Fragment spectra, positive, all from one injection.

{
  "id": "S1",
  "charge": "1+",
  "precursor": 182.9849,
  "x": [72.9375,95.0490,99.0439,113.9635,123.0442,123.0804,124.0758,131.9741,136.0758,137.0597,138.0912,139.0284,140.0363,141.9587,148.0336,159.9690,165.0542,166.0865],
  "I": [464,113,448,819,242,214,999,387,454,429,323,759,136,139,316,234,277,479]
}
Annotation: Reads as inorganic or metal-containing ion. A better scan would help confirm this. Retention time: 1.5 min.

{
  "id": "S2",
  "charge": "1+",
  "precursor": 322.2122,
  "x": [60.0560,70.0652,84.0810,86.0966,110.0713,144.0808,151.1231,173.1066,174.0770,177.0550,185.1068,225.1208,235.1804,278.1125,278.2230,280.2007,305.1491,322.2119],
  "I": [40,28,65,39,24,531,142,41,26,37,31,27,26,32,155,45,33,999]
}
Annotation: Neutral losses: CO2 to 278.2230. Best ion formula, uncertain: C17H28N3O3+. Retention time: 1.5 min.

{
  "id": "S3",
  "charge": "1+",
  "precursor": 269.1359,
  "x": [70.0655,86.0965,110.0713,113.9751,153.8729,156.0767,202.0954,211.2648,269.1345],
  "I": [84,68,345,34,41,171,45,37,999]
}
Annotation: Small ions: 156.0767 C6H10N3O2+, 110.0713 C5H8N3+, 70.0655 C4H8N+. Formula: undetermined. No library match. Retention time: 1.5 min.

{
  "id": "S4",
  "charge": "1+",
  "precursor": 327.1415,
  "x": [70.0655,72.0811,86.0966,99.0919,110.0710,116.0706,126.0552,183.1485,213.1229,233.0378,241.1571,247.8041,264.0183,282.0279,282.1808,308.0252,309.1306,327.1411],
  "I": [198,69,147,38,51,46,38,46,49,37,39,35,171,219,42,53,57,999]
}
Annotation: Neutral losses: H2O to 309.1306. Small ions: 86.0966 C5H12N+, 72.0811 C4H10N+, 70.0655 C4H8N+. Formula: undetermined. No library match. Retention time: 1.6 min.

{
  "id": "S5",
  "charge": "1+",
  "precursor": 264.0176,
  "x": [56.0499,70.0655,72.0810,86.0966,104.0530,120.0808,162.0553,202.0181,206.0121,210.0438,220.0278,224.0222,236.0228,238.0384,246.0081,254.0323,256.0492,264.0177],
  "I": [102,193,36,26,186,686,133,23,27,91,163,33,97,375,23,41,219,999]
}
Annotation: Neutral losses: CO to 236.0228, CO2 to 220.0278. Small ions: 70.0655 C4H8N+, 56.0499 C3H6N+. Formula: undetermined. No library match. Retention time: 1.6 min.

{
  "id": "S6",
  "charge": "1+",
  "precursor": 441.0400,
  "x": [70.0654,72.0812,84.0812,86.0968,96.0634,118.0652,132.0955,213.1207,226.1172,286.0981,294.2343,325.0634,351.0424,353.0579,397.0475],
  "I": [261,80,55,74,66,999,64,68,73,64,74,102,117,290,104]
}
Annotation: Small ions: 118.0652 C8H8N+, 72.0812 C4H10N+, 70.0654 C4H8N+. Formula: undetermined. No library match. Retention time: 1.6 min.

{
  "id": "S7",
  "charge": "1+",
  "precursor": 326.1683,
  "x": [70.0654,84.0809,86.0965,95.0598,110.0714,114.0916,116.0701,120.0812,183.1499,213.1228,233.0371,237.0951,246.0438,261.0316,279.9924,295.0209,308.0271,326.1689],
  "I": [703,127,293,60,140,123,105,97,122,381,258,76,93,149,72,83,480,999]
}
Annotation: Small ions: 110.0714 C5H8N3+, 86.0965 C5H12N+, 70.0654 C4H8N+. Formula: undetermined. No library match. Retention time: 1.6 min.

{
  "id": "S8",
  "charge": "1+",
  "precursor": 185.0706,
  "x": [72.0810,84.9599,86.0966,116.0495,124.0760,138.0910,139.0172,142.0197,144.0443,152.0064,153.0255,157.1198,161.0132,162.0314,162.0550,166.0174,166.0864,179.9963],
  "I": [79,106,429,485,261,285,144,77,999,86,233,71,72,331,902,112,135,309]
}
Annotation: Small ions: 116.0495 C8H6N+, 72.0810 C4H10N+. Formula: undetermined. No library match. Retention time: 1.6 min.

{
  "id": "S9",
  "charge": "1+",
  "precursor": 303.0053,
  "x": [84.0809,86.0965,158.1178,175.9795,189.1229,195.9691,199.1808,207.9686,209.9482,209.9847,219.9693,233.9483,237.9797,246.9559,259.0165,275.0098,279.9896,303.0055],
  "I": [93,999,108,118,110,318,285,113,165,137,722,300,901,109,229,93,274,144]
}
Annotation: Reads as inorganic or metal-containing ion. Retention time: 1.6 min.

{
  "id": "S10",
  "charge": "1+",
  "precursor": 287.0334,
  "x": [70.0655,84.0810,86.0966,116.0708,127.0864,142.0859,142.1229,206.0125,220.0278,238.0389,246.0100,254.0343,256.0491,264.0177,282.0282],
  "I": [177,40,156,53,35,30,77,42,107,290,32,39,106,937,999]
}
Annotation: Small ions: 86.0966 C5H12N+, 70.0655 C4H8N+. Formula: undetermined. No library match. Retention time: 1.6 min.

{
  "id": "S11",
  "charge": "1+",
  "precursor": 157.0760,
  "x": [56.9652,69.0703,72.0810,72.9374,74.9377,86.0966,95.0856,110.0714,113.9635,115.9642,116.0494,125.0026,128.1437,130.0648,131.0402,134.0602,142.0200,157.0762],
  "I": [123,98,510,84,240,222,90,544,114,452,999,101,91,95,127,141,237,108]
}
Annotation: Best ion formula, uncertain: C10H9N2+. The call may need more than this one scan. Much of the strong signal is not assigned to this ion. Retention time: 1.6 min.

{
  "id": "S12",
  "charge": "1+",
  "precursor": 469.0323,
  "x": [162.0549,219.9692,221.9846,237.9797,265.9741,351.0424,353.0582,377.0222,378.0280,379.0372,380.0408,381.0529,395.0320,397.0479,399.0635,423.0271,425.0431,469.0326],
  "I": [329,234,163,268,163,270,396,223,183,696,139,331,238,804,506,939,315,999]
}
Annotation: Neutral losses: CO2 to 425.0431, CH2O2 to 423.0271, C2H2O3 to 395.0320. Formula candidates: C21H13N2O9S+ 0.66. If right, neutral C21H12N2O9S, [M+H]+. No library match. Retention time: 1.6 min.

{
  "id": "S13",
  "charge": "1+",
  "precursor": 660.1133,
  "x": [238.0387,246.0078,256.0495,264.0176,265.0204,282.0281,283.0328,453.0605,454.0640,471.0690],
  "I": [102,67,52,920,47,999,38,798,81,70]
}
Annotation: Formula candidates: C20H32NNaO20P+ 0.28. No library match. Retention time: 1.6 min.

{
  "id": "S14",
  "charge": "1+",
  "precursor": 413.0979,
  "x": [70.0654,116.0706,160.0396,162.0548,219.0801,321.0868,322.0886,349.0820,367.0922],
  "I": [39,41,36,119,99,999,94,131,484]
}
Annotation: Neutral losses: CH2O2 to 367.0922, CH2O2 + H2O to 349.0820. Formula candidates: C20H17N2O8+ 0.82. If right, neutral C20H16N2O8, [M+H]+. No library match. Retention time: 1.7 min.

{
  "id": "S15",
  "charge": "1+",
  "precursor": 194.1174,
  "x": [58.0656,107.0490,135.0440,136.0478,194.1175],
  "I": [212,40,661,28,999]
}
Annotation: Neutral losses: C3H9N to 135.0440. Main product ions: 135.0440 C8H7O2+, 107.0490 C7H7O+, 58.0656 C3H8N+. [M]+ of C11H16NO2; a weak lead is (4-carboxyphenyl)methyl-trimethylazanium, C[N+](C)(C)Cc1ccc(C(=O)O)cc1 or something close to it. Retention time: 1.7 min.
Chance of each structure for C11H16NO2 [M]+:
- (4-carboxyphenyl)methyl-trimethylazanium, C[N+](C)(C)Cc1ccc(C(=O)O)cc1: 0.35
- (3-carboxyphenyl)methyl-trimethylazanium, C[N+](C)(C)Cc1cccc(C(=O)O)c1: 0.06
- something else: 0.59

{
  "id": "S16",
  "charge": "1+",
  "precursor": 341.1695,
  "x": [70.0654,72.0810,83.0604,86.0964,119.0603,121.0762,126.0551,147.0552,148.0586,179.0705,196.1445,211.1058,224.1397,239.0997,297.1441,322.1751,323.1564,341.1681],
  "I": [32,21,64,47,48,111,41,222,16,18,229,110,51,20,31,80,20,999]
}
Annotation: Small ions: 121.0762 C7H9N2+, 119.0603 C7H7N2+, 83.0604 C4H7N2+. Formula: undetermined. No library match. Retention time: 1.7 min.

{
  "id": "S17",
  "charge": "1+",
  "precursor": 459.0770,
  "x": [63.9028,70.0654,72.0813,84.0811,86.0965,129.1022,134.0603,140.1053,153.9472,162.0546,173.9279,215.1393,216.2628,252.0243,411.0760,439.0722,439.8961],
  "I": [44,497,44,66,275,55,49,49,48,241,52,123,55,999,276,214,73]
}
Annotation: Neutral losses: HF to 439.0722. Small ions: 86.0965 C5H12N+, 84.0811 C5H10N+, 70.0654 C4H8N+. Formula: undetermined. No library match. Retention time: 1.7 min.

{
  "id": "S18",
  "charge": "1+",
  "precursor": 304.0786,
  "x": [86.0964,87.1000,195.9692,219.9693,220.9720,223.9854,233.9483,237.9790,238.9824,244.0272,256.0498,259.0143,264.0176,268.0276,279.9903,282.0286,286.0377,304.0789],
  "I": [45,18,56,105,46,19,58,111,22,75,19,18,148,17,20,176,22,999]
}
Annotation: Small ions: 86.0964 C5H12N+. Formula: undetermined. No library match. Retention time: 1.7 min.

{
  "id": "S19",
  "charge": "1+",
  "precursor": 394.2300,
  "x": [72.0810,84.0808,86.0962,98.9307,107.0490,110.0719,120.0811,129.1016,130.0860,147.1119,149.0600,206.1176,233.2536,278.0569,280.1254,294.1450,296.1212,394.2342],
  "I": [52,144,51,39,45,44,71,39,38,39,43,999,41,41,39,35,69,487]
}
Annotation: Best ion formula, uncertain: C20H32N3O5+. Retention time: 1.7 min.

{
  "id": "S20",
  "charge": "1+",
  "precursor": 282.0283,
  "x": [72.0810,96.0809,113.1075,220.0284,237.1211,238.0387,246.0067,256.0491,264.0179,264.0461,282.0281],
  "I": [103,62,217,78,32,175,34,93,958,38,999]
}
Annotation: Reads as metal adduct ion. Retention time: 1.8 min.

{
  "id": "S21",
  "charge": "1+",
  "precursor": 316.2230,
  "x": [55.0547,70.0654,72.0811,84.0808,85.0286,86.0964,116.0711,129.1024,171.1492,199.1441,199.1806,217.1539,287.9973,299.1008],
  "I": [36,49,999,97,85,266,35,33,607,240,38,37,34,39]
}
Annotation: [M+H]+ of C15H29N3O4; probably CC(C)C(N)C(=O)NC(C(=O)NC(C(=O)O)C(C)C)C(C)C or a near isomer. Likely class: Polypeptides. Retention time: 1.8 min.
Chance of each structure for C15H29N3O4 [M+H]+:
- CC(C)C(N)C(=O)NC(C(=O)NC(C(=O)O)C(C)C)C(C)C: 0.70
- something else: 0.30

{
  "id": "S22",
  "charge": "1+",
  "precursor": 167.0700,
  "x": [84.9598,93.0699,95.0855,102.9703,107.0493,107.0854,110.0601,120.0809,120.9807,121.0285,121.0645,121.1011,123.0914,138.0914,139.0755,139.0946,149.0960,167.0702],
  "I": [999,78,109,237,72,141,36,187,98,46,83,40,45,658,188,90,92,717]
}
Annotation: Neutral losses: CO to 139.0755. Small ions: 107.0854 C8H11+, 95.0855 C7H11+, 93.0699 C7H9+. Formula: undetermined. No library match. Retention time: 1.8 min.

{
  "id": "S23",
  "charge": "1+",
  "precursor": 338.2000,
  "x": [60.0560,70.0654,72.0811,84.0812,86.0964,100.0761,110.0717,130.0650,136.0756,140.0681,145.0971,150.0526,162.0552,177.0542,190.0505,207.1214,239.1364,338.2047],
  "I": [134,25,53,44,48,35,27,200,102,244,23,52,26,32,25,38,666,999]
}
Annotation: Small ions: 136.0756 C8H10NO+, 130.0650 C9H8N+, 72.0811 C4H10N+. Formula: undetermined. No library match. Retention time: 1.8 min.

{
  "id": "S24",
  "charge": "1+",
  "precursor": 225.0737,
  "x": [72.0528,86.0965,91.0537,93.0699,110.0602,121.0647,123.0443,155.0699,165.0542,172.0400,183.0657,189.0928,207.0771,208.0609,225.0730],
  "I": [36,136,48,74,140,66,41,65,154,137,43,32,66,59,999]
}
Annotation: Small ions: 121.0647 C8H9O+, 93.0699 C7H9+, 91.0537 C7H7+. Formula: undetermined. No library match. Retention time: 1.8 min.

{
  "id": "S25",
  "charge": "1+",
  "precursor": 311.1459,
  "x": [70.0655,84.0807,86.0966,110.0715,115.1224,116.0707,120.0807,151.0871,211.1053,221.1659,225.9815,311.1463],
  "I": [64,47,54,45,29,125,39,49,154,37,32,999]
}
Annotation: Small ions: 116.0707 C5H10NO2+, 86.0966 C5H12N+, 70.0655 C4H8N+. Formula: undetermined. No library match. Retention time: 1.8 min.

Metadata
Sample origin: Homo sapiens
Mass spectrometer: Q Exactive
Preparation in this study: Fecal samples resuspended in 5 or 50 percent ACN or MeOH; Q Exactive LC-MS/MS.
Sample metadata: material: feces; extract: 50% methanol
Dataset: Fecal characterization test dataset
Repository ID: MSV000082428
